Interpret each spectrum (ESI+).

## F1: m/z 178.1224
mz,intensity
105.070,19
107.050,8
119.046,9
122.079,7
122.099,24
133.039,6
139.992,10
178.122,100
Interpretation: Composition C11H16NO+; not identified further. A better scan would help confirm this. RT = 3.4 min

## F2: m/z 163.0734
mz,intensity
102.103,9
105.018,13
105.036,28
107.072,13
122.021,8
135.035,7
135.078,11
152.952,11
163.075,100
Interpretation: Composition C10H11O2+; not identified further. A better scan would help confirm this. RT = 3.4 min

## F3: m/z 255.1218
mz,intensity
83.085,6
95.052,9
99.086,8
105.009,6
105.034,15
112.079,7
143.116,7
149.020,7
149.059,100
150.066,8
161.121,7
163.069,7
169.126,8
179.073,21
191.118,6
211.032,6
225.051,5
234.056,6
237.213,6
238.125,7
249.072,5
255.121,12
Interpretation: Tentative composition C13H19O5+. A better scan would help confirm this. Confidence 0.80. RT = 3.5 min.
Assigned peaks: 255.121 C13H19O5+ (precursor) | 149.059 C9H9O2+ | 105.034 C7H5O+ | 83.085 C6H11+

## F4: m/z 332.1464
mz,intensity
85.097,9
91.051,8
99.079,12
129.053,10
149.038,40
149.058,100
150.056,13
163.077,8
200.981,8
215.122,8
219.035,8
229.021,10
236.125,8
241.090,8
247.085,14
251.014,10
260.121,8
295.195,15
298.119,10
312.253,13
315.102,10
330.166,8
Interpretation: Tentative composition C18H22NO5+. A better scan would help confirm this. Some main peaks are unassigned, so the spectrum may be mixed. RT = 3.4 min

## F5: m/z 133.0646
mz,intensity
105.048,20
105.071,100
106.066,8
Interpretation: C9H9O+; most likely C9H8O as [M+H]+. No structure assigned. Confidence 0.84. RT = 3.5 min.
Assigned peaks: 105.071 C8H9+
Possible structures for C9H8O [M+H]+ (probability): 2-(3-tricyclo[4.1.0.02,7]hept-4-enylidene)acetaldehyde, O=CC=C1C=CC2C3C1C23 (0.13) | 5,6-dihydroinden-1-one, O=C1C=CC2=CCCC=C12 (0.04) | indan-2-one, O=C1Cc2ccccc2C1 (0.03) | not listed (0.80)

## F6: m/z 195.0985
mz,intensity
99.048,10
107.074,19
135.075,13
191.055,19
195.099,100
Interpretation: Composition C9H16NaO3+; not identified further. Another ion of the same compound would help confirm this. RT = 3.4 min

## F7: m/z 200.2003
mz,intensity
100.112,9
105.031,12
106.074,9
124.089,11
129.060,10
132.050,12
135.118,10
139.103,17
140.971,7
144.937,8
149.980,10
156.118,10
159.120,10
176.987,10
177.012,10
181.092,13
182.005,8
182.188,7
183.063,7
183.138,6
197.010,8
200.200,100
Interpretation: Tentative composition C12H26NO+. RT = 3.4 min

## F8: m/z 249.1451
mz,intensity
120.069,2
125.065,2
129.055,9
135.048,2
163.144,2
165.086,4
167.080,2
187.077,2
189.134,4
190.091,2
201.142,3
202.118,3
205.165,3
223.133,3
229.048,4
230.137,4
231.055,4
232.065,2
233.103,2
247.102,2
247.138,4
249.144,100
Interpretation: Mass differences fit CH4S to 201.142, C3H2O3 to 163.144. RT = 3.5 min

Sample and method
Source: Homo sapiens
Mass spectrometer: maXis
Study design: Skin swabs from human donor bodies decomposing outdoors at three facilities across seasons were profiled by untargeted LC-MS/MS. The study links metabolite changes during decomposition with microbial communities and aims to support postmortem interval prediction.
Sample metadata: material: skin swab; treatment: decomposition of donor body outdoors; extract: 80% methanol; method: reverse phase C18, positive ESI, maXis II; clinical group: deceased
Project: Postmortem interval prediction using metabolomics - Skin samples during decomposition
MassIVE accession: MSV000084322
